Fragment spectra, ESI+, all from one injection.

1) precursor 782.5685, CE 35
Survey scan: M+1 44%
229.9265 3
309.1860 3
369.3012 4 C22H41O4+
387.3801 12
418.2761 4
504.4064 16 C31H54NO4+
521.0677 5
522.3970 5
539.8048 7
643.4980 100 C43H65NO3+•
657.6561 3
726.8473 4
741.2038 4
766.5085 11
A weak lead: PC 36:4, C44H80NO8P, [M+H]+. Confidence 0.64. It comes off at 92.2 min.

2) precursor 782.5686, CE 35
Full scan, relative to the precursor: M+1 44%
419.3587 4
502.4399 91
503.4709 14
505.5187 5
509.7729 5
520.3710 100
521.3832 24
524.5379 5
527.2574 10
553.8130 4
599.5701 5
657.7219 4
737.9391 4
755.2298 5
Ion formula probably C44H81NO8P+. It comes off at 92.3 min.

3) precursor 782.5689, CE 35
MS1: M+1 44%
356.8158 4
360.9890 5
407.1495 9
454.1799 5
489.4321 5 C32H57O3+
502.4502 100
513.1951 4
520.4968 30
598.5565 4
599.4099 9 C33H60O7P+
669.5192 6 C39H74O6P+
707.4136 18
721.5982 4
733.4723 4
Ion formula probably C44H81NO8P+. Confidence 0.57. It comes off at 92.3 min.

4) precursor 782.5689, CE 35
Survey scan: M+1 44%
381.3953 5
407.1263 4
443.4883 6
461.4227 4
502.3940 100
503.3580 37
520.4604 60
521.4409 23
599.5031 11 C39H67O4+
600.5125 5
637.2737 8
723.4435 4
727.3451 5
765.3616 6
Ion formula probably C44H81NO8P+. A better scan would help confirm this. Confidence 0.84. It comes off at 92.3 min.

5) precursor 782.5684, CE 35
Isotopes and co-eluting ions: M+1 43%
361.0544 5
371.3147 8 C22H43O4+
399.3638 7 C28H47O+
502.3809 100
520.3500 60
537.3220 5
559.2058 7
573.4022 4
620.5538 5
648.5858 7
659.0938 7
669.6042 10
721.8198 12
763.7372 4
Likely the lipid PC 36:4 (C44H80NO8P, [M+H]+). Confidence 0.85. It comes off at 92.3 min.

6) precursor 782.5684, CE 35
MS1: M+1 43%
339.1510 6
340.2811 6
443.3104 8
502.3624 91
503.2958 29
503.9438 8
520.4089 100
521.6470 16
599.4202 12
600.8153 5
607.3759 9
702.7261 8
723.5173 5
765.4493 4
Ion formula probably C44H81NO8P+. A better scan would help confirm this. It comes off at 92.3 min.

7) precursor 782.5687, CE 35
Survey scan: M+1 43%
319.3850 3
387.3453 17 C23H47O4+
502.2908 4
504.5452 9
520.3226 4
521.4231 3
643.4224 100 C34H62NO8P+•
686.5660 5 C43H77NO3P+
766.8783 5
Likely the lipid PC 36:4 (C44H80NO8P, [M+H]+). Confidence 0.90. It comes off at 92.5 min.

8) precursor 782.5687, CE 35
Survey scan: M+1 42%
319.2037 4
387.3459 27 C23H47O4+
502.4726 10
503.4482 5 C33H59O3+
504.2982 7
522.5831 10
589.6899 3
643.4601 100 C35H66NO7P+•
686.7787 4
A weak lead: PC 36:4, C44H80NO8P, [M+H]+. Confidence 0.64. It comes off at 92.6 min.

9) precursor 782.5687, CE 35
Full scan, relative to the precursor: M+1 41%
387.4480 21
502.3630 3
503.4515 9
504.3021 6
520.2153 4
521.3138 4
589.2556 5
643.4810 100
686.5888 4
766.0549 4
Ion formula probably C44H81NO8P+. It comes off at 92.6 min.

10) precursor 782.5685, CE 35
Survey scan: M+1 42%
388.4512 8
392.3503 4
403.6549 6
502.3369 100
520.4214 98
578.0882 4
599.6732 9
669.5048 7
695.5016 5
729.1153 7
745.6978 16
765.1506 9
Ion formula probably C44H81NO8P+. It comes off at 92.7 min.

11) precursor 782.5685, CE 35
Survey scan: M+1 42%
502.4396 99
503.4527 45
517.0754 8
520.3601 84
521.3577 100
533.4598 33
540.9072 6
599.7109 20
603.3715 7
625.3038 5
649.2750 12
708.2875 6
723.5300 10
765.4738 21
Ion formula probably C44H81NO8P+. It comes off at 92.7 min.

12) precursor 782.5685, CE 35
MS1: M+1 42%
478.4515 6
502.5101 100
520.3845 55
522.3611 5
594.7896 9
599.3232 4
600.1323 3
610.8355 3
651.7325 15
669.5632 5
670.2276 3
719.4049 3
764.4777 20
Ion formula probably C44H81NO8P+. Confidence 0.59. It comes off at 92.8 min.

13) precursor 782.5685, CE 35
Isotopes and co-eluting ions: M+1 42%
254.7438 8
307.2767 11
443.3820 6
502.3540 84 C30H48NO5+
503.4081 100 C32H55O4+
520.3037 90 C25H47NO8P+
521.1073 20
541.2981 7
585.5276 14 C42H67N+•
593.6111 14
607.2980 8
609.7064 16
636.6247 9
765.0424 17
Likely the lipid PC 36:4 (C44H80NO8P, [M+H]+). Confidence 0.74. It comes off at 92.8 min.

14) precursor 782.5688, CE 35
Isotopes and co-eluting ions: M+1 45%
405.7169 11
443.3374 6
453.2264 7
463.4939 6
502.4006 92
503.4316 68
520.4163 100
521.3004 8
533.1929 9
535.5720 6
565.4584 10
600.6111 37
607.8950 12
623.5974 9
Ion formula probably C44H81NO8P+. A better scan would help confirm this. It comes off at 92.8 min.

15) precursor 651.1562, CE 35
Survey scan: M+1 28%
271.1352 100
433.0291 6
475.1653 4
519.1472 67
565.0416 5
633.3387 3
No annotation. It comes off at 92.9 min.

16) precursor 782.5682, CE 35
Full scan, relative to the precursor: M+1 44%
502.4207 3
503.4125 4
504.4011 5
521.2053 3
575.4075 5 C31H60O7P+
643.4340 100 C35H64O8P+
741.2215 4
766.8931 7
Ion formula probably C44H81NO8P+. Confidence 0.57. It comes off at 93.0 min.

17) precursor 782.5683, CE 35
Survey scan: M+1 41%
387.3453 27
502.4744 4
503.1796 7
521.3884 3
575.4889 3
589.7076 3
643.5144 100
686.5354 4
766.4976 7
Ion formula probably C44H81NO8P+. It comes off at 93.0 min.

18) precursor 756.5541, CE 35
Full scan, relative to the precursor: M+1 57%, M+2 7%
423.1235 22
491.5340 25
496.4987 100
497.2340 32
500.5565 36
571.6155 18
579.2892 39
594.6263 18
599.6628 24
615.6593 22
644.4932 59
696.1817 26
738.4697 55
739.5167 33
Ion formula probably C42H79NO8P+. It comes off at 93.1 min.

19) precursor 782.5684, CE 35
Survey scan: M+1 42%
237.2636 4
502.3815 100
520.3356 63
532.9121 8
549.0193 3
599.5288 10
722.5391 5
A weak lead: PC 36:4, C44H80NO8P, [M+H]+. A better scan would help confirm this. Confidence 0.69. It comes off at 93.1 min.

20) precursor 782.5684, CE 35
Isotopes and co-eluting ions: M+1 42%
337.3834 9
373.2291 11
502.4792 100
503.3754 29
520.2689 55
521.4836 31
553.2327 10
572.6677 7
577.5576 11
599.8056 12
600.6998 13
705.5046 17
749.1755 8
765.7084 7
Ion formula probably C44H81NO8P+. It comes off at 93.1 min.

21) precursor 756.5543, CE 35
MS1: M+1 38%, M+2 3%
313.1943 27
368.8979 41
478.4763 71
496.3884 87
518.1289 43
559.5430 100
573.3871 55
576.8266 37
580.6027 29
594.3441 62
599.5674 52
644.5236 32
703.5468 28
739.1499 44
A weak lead: PC 34:3, C42H78NO8P, [M+H]+. It comes off at 93.1 min.

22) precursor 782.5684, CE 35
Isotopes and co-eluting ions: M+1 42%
262.1346 6
265.1687 5
313.2399 8
339.2526 5 C20H35O4+
443.1754 6
502.4261 100 C32H56NO3+
520.4159 99
543.2263 3
599.4808 12
613.5193 5 C40H69O4+
619.2106 4
620.3467 9
655.3696 4
Likely the lipid PC 36:4 (C44H80NO8P, [M+H]+). Confidence 0.74. It comes off at 93.2 min.

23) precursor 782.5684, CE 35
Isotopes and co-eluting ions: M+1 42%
429.3080 6
502.4164 100
503.4260 28
520.3698 92 C31H53O4P+•
521.4769 39
575.4089 6 C31H60O7P+
599.4716 4
610.3698 5
629.7757 6
695.4185 4
722.8413 17
734.0630 5
747.5001 4
765.5368 8
A weak lead: PC 36:4, C44H80NO8P, [M+H]+. A better scan would help confirm this. Confidence 0.69. It comes off at 93.2 min.

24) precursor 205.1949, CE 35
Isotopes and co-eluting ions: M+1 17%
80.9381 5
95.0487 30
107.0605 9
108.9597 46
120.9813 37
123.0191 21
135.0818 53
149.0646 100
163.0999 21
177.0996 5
Not annotated. It comes off at 93.2 min.

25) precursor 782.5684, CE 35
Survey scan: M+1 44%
385.4032 4
403.1934 6
441.2703 5
453.3162 7
502.3452 76
520.4149 100 C28H59NO5P+
585.0059 8
597.5981 6 C42H77O+
599.4518 13
620.5968 5 C40H78NO3+
626.8777 8
656.1224 4
733.1855 6
763.4629 7
A weak lead: PC 36:4, C44H80NO8P, [M+H]+. A better scan would help confirm this. Confidence 0.69. It comes off at 93.2 min.

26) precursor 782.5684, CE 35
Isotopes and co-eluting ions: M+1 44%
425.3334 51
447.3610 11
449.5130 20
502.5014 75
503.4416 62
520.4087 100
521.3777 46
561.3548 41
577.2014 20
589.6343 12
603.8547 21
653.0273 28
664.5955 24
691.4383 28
Ion formula probably C44H81NO8P+. A better scan would help confirm this. It comes off at 93.2 min.

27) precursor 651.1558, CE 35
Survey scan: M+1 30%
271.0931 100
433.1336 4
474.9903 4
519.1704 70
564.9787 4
Formula candidates: C37H26F3N2O4S+ (score 0.34, explains 80%). It comes off at 93.3 min.

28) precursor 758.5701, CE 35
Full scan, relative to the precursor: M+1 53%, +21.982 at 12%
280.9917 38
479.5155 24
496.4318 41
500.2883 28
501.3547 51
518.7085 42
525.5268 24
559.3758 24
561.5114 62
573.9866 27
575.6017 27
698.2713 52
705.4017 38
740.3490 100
Ion formula probably C42H81NO8P+. It comes off at 93.3 min.

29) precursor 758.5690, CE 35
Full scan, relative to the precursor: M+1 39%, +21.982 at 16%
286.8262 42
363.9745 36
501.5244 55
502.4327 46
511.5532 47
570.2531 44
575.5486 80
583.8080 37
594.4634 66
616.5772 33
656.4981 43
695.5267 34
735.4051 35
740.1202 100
Ion formula probably C42H81NO8P+. A better scan would help confirm this. Much of the strong signal is not assigned to this ion. It comes off at 93.4 min.

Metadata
Listed for the study as a whole: Petroselinum crispum, blank sample
Mass spectrometer: LTQ-FT (Thermo Fisher Scientific)
Sample metadata: cultivar: Paramount; treatment: greenhouse grown, 34S labeled; organism: Petroselinum crispum; tissue: shoot
Study: LC-MS analysis of parsley
Accession: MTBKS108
